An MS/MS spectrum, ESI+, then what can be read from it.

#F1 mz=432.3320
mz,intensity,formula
118.0863,100,C5H12NO2+
120.0654,6,C4H10NO3+
133.0650,4,C9H9O+
325.1653,5,
432.3320,14,C23H46NO6+ (precursor)
Assignment: Ion formula probably C23H46NO6+. This ion alone may not settle the call. (p = 0.70). RT 4.0 min.

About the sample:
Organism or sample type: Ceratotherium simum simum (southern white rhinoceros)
Acquired on: Q Exactive
Study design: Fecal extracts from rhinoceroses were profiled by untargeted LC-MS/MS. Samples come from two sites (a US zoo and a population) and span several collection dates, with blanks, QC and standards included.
Run details: extract: methanol-water (1:1); material: feces; setting: zoo; health: healthy; sex: female; method: C18 reverse phase, positive ESI, Q Exactive; latitude and longitude as deposited: 32.88 N, 117.23 W
Data set: SD Zoo - Rhino fecal samples 2019
